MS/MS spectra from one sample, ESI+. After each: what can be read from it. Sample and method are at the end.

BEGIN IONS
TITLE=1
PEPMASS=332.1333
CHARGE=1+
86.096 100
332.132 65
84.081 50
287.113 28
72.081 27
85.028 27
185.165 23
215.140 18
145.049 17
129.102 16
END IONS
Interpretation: Mass differences fit CH3NO to 287.113. Main product ions: 287.113 C13H19O7+, 145.049 C6H9O4+, 85.028 C4H5O2+. Tentative composition C14H22NO8+. Confidence 0.68. tR 38 s.

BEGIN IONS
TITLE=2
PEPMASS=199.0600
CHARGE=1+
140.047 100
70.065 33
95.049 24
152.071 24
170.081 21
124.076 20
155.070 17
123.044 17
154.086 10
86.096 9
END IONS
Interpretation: Mass differences fit CO2 to 155.070. Low-mass fragments fit 155.070 C8H11O3+, 123.044 C7H7O2+, 95.049 C6H7O+. tR 39 s.

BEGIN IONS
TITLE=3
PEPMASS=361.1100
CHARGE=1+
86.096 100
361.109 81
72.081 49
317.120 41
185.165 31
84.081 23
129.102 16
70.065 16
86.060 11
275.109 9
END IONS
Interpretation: Mass differences fit CO2 to 317.120. Low-mass fragments fit 86.096 C5H12N+, 84.081 C5H10N+, 72.081 C4H10N+. Often a marker: 86.096 (leucine or isoleucine immonium), 84.081 (lysine or pipecolate immonium); isomers are possible. Formula candidates: C11H17N6O8+ (86% of fragment height). tR 39 s.

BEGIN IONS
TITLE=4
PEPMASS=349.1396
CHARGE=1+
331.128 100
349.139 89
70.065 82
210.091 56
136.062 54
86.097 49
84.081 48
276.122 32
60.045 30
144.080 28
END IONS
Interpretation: Mass differences fit H2O to 331.128. Tentative composition C17H21N2O6+. This scan alone may not settle the call. Confidence 0.76. tR 40 s.

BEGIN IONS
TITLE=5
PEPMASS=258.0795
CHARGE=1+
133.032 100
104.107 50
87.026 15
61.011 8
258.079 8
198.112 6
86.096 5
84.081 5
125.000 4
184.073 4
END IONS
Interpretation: Tentative composition C11H16NO4S+. This spectrum alone may not be enough to confirm it. Confidence 0.50. tR 40 s.

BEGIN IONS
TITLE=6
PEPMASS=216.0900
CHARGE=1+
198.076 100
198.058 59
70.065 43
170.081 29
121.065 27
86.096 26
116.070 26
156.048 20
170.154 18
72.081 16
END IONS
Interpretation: Low-mass fragments fit 121.065 C8H9O+, 86.096 C5H12N+, 70.065 C4H8N+. Often a marker: 86.096 (leucine or isoleucine immonium), 70.065 (proline immonium); isomers are possible. tR 40 s.

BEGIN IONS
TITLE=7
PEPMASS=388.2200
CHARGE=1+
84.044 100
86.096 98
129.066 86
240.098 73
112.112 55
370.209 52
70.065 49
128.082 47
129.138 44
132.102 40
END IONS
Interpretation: Mass differences fit H2O to 370.209. Assigned ions: 129.066 C5H9N2O2+, 86.096 C5H12N+, 84.044 C4H6NO+. [M+H]+ of C16H29N5O6; a weak lead is Gln-Gln-Leu, CC(C)CC(NC(=O)C(CCC(N)=O)NC(=O)C(N)CCC(N)=O)C(=O)O or something close to it. Confidence 0.51. tR 42 s.
Candidates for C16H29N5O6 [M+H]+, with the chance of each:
- Gln-Gln-Leu, CC(C)CC(NC(=O)C(CCC(N)=O)NC(=O)C(N)CCC(N)=O)C(=O)O 0.43
- Gln-Gln-Ile, CCC(C)C(NC(=O)C(CCC(N)=O)NC(=O)C(N)CCC(N)=O)C(=O)O 0.10
- none of these 0.47

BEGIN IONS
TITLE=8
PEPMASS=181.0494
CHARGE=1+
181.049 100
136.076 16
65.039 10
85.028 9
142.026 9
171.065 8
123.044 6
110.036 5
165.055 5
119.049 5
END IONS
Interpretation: Low-mass fragments fit 123.044 C7H7O2+, 85.028 C4H5O2+, 65.039 C5H5+. tR 42 s.

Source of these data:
Source given for the study: C57BL/6N
Mass spectrometer: Q Exactive
Study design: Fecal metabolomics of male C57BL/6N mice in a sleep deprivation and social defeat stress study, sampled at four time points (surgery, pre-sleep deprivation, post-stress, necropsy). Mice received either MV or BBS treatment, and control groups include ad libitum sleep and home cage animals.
Run details: extract: methanol-water (1:1); time: pre sleep deprivation; latitude and longitude as deposited: 42.06 N, 87.67 W; material: control food; method: C18 reverse phase, positive mode, Q Exactive
Title: ONR Primary - Stool
